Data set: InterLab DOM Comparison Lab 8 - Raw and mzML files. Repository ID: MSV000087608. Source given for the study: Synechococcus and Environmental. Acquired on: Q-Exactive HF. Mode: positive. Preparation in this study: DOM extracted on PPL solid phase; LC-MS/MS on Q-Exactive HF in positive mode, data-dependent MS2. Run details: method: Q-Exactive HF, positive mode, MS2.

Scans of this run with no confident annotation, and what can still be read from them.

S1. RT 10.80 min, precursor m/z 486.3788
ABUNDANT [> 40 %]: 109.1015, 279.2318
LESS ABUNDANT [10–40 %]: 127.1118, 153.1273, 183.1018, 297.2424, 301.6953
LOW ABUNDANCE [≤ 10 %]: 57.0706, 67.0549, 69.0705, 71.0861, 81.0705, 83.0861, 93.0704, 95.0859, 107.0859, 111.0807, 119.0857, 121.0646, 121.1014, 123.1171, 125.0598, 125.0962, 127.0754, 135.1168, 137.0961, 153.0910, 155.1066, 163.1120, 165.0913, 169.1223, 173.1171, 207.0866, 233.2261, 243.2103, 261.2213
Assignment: Ion C27H52NO6+, likely [M+NH4]+ of C27H48O6; structure open.
Peaks:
297.2424 C18H33O3+ (loss of C9H19NO3)
279.2318 C18H31O2+
261.2213 C18H29O+
243.2103 C18H27+
233.2261 C17H29+
183.1018 C10H15O3+
173.1171 C9H17O3+
165.0913 C10H13O2+
153.1273 C10H17O+
135.1168 C10H15+
127.1118 C8H15O+
121.1014 C9H13+
109.1015 C8H13+
107.0859 C8H11+
95.0859 C7H11+
93.0704 C7H9+
83.0861 C6H11+
81.0705 C6H9+
69.0705 C5H9+
67.0549 C5H7+
57.0706 C4H9+

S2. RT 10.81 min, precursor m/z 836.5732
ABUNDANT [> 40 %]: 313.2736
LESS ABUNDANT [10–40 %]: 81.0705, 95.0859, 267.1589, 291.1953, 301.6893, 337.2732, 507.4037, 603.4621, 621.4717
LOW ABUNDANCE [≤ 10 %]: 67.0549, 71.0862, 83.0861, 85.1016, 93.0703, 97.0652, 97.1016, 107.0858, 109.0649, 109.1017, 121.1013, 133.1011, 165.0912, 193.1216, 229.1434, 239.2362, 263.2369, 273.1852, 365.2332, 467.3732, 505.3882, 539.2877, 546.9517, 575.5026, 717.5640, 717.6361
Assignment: Low-mass fragments fit 109.1017 C8H13+, 109.0649 C7H9O+, 97.1016 C7H13+, 95.0859 C7H11+, 85.1016 C6H13+, 83.0861 C6H11+.

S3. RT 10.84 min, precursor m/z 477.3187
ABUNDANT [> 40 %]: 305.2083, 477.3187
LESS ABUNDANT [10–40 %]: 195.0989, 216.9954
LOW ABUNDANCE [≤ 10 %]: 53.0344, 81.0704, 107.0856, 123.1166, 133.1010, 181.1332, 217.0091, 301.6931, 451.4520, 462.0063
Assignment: Ion C26H46NaO6+, likely [M+Na]+ of C26H46O6; structure open. This scan alone may not settle the call.
Peaks:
477.3187 C26H46NaO6+ precursor
305.2083 C17H30NaO3+ (loss of C9H16O3)
195.0989 C9H16NaO3+
133.1010 C10H13+
123.1166 C9H15+
107.0856 C8H11+
81.0704 C6H9+

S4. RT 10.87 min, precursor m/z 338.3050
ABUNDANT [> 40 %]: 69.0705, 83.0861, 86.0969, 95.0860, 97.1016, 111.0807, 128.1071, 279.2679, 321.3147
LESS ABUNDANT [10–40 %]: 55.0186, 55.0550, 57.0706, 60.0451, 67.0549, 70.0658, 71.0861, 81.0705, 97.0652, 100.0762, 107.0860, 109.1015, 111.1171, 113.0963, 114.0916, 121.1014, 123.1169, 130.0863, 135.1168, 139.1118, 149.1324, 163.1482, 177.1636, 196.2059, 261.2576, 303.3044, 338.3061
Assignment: Best ion formula, uncertain: C21H40NO2+.
Peaks:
338.3061 C21H40NO2+ precursor
279.2679 C19H35O+ (loss of C2H5NO)
261.2576 C19H33+ (loss of C2H7NO2)
196.2059 C13H26N+ (loss of C8H14O2)
177.1636 C13H21+ (loss of C8H19NO2)
163.1482 C12H19+ (loss of C9H21NO2)
149.1324 C11H17+ (loss of C10H23NO2)
139.1118 C9H15O+ (loss of C12H25NO)
135.1168 C10H15+
130.0863 C6H12NO2+
128.1071 C7H14NO+
123.1169 C9H15+
121.1014 C9H13+
114.0916 C6H12NO+
113.0963 C7H13O+
111.1171 C8H15+
111.0807 C7H11O+
109.1015 C8H13+
107.0860 C8H11+
100.0762 C5H10NO+
97.1016 C7H13+
97.0652 C6H9O+
95.0860 C7H11+
86.0969 C5H12N+
83.0861 C6H11+
81.0705 C6H9+
71.0861 C5H11+
70.0658 C4H8N+
69.0705 C5H9+
67.0549 C5H7+
60.0451 C2H6NO+
57.0706 C4H9+
55.0550 C4H7+
55.0186 C3H3O+

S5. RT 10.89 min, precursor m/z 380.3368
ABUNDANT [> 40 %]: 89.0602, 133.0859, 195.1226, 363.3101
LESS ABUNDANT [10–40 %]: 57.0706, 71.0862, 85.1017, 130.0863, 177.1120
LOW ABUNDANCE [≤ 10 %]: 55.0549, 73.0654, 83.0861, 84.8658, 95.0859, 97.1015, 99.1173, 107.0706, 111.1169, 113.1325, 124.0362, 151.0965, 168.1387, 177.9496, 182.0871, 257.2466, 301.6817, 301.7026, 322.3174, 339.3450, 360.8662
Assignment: Neutral losses: NH3 to 363.3101. Low-mass fragments fit 151.0965 C6H15O4+, 133.0859 C6H13O3+, 130.0863 C6H12NO2+, 107.0706 C4H11O3+, 89.0602 C4H9O2+, 85.1017 C6H13+.

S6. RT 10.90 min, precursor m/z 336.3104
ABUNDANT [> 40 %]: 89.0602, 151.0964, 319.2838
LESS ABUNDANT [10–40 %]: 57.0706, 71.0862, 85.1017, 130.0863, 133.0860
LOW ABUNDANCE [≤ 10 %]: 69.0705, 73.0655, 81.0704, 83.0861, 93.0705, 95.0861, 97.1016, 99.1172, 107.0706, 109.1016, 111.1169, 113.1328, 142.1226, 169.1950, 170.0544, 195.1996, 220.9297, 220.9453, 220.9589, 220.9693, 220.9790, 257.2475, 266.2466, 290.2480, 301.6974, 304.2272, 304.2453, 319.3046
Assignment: [M+NH4]+ of C18H38O4; probably Triethylene Glycol Monododecyl Ether, CCCCCCCCCCCCOCCOCCOCCO or a near isomer. Class: Organooxygen compounds.
Peaks:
257.2475 C16H33O2+ (loss of C2H9NO2)
151.0964 C6H15O4+ (loss of C12H27N)
107.0706 C4H11O3+
85.1017 C6H13+
71.0862 C5H11+
69.0705 C5H9+
57.0706 C4H9+
Possible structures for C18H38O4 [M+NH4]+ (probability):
70% Triethylene Glycol Monododecyl Ether, CCCCCCCCCCCCOCCOCCOCCO
6% 2-[2-[2-(10-methylundecoxy)ethoxy]ethoxy]ethanol, CC(C)CCCCCCCCCOCCOCCOCCO
5% 2-[2-[2-(3-methylundecoxy)ethoxy]ethoxy]ethanol, CCCCCCCCC(C)CCOCCOCCOCCO
4% 2-[2-[2-(9-methylundecoxy)ethoxy]ethoxy]ethanol, CCC(C)CCCCCCCCOCCOCCOCCO
3% 2-[2-[2-(5-methylundecoxy)ethoxy]ethoxy]ethanol, CCCCCCC(C)CCCCOCCOCCOCCO
12% something else

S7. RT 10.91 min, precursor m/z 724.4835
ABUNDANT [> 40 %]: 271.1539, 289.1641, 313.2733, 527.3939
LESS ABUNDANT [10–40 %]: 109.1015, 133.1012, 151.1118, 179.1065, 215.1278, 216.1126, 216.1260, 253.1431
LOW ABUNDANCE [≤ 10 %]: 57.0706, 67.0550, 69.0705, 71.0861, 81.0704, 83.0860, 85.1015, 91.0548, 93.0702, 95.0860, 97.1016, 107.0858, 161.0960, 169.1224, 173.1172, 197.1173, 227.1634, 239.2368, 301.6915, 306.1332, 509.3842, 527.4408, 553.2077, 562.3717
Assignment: Tentatively the lipid MGDG 27:1;O3 (C36H66O13, [M+NH4]+).
Peaks:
527.3939 C30H55O7+ (loss of C6H15NO6)
313.2733 C19H37O3+
289.1641 C14H25O6+
271.1539 C14H23O5+
253.1431 C14H21O4+
239.2368 C16H31O+
215.1278 C11H19O4+
197.1173 C11H17O3+
179.1065 C11H15O2+
173.1172 C9H17O3+
169.1224 C10H17O2+
161.0960 C11H13O+
151.1118 C10H15O+
133.1012 C10H13+
109.1015 C8H13+
95.0860 C7H11+
91.0548 C7H7+
85.1015 C6H13+
83.0860 C6H11+
81.0704 C6H9+
71.0861 C5H11+
69.0705 C5H9+
57.0706 C4H9+

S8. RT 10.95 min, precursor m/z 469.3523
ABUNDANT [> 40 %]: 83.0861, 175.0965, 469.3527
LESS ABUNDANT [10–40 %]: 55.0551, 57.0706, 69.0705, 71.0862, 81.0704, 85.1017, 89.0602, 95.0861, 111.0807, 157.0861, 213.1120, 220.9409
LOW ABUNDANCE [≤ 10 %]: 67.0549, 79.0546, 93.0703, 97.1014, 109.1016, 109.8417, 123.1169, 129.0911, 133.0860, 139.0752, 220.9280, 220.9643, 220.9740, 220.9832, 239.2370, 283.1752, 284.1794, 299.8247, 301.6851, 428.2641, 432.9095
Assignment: Best ion formula, uncertain: C27H49O6+.
Peaks:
469.3527 C27H49O6+ precursor
239.2370 C16H31O+
213.1120 C11H17O4+
175.0965 C8H15O4+
157.0861 C8H13O3+
139.0752 C8H11O2+
129.0911 C7H13O2+
123.1169 C9H15+
111.0807 C7H11O+
109.1016 C8H13+
97.1014 C7H13+
95.0861 C7H11+
93.0703 C7H9+
85.1017 C6H13+
83.0861 C6H11+
81.0704 C6H9+
79.0546 C6H7+
71.0862 C5H11+
69.0705 C5H9+
67.0549 C5H7+
57.0706 C4H9+
55.0551 C4H7+

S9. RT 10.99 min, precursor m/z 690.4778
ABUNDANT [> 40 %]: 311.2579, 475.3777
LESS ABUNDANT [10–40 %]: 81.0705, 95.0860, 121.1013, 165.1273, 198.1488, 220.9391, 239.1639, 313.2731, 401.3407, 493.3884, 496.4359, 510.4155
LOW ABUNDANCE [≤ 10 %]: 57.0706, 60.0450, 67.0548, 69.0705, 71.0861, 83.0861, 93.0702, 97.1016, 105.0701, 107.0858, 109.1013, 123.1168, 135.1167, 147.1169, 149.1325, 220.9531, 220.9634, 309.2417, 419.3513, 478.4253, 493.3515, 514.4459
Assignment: Neutral losses: C6H12O6 to 510.4155. Low-mass fragments fit 165.1273 C11H17O+, 147.1169 C11H15+, 123.1168 C9H15+, 121.1013 C9H13+, 109.1013 C8H13+, 105.0701 C8H9+, 97.1016 C7H13+, 95.0860 C7H11+, 93.0702 C7H9+, 83.0861 C6H11+, 81.0705 C6H9+, 67.0548 C5H7+.

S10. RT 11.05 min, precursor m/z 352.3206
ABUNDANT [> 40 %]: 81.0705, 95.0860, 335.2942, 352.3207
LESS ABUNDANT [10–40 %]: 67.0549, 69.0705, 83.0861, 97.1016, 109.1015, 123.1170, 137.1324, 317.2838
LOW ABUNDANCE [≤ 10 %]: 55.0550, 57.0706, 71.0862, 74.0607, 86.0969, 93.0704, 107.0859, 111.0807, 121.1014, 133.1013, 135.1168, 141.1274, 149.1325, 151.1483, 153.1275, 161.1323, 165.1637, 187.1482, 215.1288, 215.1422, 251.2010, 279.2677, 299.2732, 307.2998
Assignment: Tentatively the lipid FA 22:3 (C22H38O2, [M+NH4]+).
Peaks:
352.3207 C22H42NO2+ precursor
335.2942 C22H39O2+ (loss of NH3)
317.2838 C22H37O+ (loss of H2O + NH3)
307.2998 C21H39O+ (loss of CH3NO)
299.2732 C22H35+ (loss of 2 H2O + NH3)
161.1323 C12H17+ (loss of C10H25NO2)
153.1275 C10H17O+ (loss of C12H25NO)
149.1325 C11H17+
141.1274 C9H17O+
137.1324 C10H17+
135.1168 C10H15+
123.1170 C9H15+
121.1014 C9H13+
111.0807 C7H11O+
109.1015 C8H13+
107.0859 C8H11+
97.1016 C7H13+
95.0860 C7H11+
93.0704 C7H9+
83.0861 C6H11+
81.0705 C6H9+
71.0862 C5H11+
69.0705 C5H9+
67.0549 C5H7+
57.0706 C4H9+
55.0550 C4H7+

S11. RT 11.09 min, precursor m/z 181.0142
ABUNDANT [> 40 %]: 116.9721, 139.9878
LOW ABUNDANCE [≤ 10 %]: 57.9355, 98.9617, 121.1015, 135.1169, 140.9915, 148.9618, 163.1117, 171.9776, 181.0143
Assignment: Reads as inorganic or metal-containing ion.

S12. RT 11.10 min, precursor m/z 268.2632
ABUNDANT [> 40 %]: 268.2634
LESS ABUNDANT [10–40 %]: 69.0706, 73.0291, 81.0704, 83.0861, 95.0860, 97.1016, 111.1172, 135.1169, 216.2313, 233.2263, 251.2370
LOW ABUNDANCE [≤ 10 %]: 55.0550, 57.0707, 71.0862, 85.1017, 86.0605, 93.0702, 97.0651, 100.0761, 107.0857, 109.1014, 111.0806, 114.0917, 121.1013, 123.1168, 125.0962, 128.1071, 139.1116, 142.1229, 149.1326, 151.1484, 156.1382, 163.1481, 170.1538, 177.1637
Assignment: Ion formula C17H34NO+; adduct and structure open. Class: Fatty Acyls.
Peaks:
268.2634 C17H34NO+ precursor
251.2370 C17H31O+ (loss of NH3)
233.2263 C17H29+ (loss of H2O + NH3)
170.1538 C10H20NO+ (loss of C7H14)
156.1382 C9H18NO+ (loss of C8H16)
151.1484 C11H19+ (loss of C6H15NO)
142.1229 C8H16NO+ (loss of C9H18)
139.1116 C9H15O+ (loss of C8H19N)
135.1169 C10H15+ (loss of C7H19NO)
128.1071 C7H14NO+ (loss of C10H20)
125.0962 C8H13O+ (loss of C9H21N)
123.1168 C9H15+ (loss of C8H19NO)
121.1013 C9H13+ (loss of C8H21NO)
114.0917 C6H12NO+ (loss of C11H22)
111.1172 C8H15+ (loss of C9H19NO)
111.0806 C7H11O+ (loss of C10H23N)
109.1014 C8H13+ (loss of C9H21NO)
107.0857 C8H11+ (loss of C9H23NO)
100.0761 C5H10NO+ (loss of C12H24)
97.1016 C7H13+ (loss of C10H21NO)
97.0651 C6H9O+ (loss of C11H25N)
95.0860 C7H11+ (loss of C10H23NO)
93.0702 C7H9+ (loss of C10H25NO)
86.0605 C4H8NO+ (loss of C13H26)
85.1017 C6H13+ (loss of C11H21NO)
83.0861 C6H11+ (loss of C11H23NO)
81.0704 C6H9+ (loss of C11H25NO)
71.0862 C5H11+ (loss of C12H23NO)
69.0706 C5H9+ (loss of C12H25NO)
57.0707 C4H9+
55.0550 C4H7+

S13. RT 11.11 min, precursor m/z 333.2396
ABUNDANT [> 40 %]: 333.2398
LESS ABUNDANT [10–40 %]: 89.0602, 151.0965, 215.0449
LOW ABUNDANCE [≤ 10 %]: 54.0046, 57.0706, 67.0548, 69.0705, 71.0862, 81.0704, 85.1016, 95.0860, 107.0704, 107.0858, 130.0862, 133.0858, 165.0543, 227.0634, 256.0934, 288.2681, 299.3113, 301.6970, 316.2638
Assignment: Low-mass fragments fit 151.0965 C6H15O4+, 133.0858 C6H13O3+, 130.0862 C6H12NO2+, 89.0602 C4H9O2+, 85.1016 C6H13+.

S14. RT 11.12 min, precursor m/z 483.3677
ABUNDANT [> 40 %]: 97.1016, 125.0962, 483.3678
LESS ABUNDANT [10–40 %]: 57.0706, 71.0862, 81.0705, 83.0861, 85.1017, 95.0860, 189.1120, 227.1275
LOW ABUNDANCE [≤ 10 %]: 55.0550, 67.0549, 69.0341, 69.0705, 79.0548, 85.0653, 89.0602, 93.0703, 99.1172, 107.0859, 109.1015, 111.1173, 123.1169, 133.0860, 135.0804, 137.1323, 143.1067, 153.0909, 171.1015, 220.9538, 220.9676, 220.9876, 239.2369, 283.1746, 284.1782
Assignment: Best ion formula, uncertain: C28H51O6+. Another ion of the same compound would help confirm this.
Peaks:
483.3678 C28H51O6+ precursor
239.2369 C16H31O+
227.1275 C12H19O4+
189.1120 C9H17O4+
171.1015 C9H15O3+
153.0909 C9H13O2+
143.1067 C8H15O2+
135.0804 C9H11O+
125.0962 C8H13O+
123.1169 C9H15+
109.1015 C8H13+
107.0859 C8H11+
97.1016 C7H13+
95.0860 C7H11+
93.0703 C7H9+
85.1017 C6H13+
83.0861 C6H11+
81.0705 C6H9+
79.0548 C6H7+
71.0862 C5H11+
69.0705 C5H9+
69.0341 C4H5O+
67.0549 C5H7+
57.0706 C4H9+
55.0550 C4H7+

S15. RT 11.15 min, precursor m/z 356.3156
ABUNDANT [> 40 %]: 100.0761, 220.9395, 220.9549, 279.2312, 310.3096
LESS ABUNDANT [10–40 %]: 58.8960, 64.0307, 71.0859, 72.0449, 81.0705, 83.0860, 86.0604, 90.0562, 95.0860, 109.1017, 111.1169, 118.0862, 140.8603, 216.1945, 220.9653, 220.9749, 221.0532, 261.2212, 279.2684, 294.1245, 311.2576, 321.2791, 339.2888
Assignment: Ion C21H42NO3+, likely [M+H]+ of C21H41NO3; structure open.

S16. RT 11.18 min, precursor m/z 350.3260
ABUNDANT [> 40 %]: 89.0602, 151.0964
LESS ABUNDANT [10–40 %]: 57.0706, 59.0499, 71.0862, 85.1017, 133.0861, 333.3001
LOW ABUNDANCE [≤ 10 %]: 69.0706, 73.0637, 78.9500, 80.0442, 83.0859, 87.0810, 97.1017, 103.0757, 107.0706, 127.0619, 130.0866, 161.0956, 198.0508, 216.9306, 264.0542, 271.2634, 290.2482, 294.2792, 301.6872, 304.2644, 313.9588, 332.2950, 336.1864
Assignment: [M+NH4]+ of C19H40O4; a weak lead is 2-[2-(2-tridecoxyethoxy)ethoxy]ethanol, CCCCCCCCCCCCCOCCOCCOCCO or something close to it. Class: Organooxygen compounds.
Peaks:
333.3001 C19H41O4+ (loss of NH3)
271.2634 C17H35O2+ (loss of C2H9NO2)
151.0964 C6H15O4+ (loss of C13H29N)
107.0706 C4H11O3+
103.0757 C5H11O2+
87.0810 C5H11O+
85.1017 C6H13+
71.0862 C5H11+
59.0499 C3H7O+
57.0706 C4H9+
Possible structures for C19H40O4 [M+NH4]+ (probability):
55% 2-[2-(2-tridecoxyethoxy)ethoxy]ethanol, CCCCCCCCCCCCCOCCOCCOCCO
7% 2-[2-[2-(11-methyldodecoxy)ethoxy]ethoxy]ethanol, CC(C)CCCCCCCCCCOCCOCCOCCO
38% something else
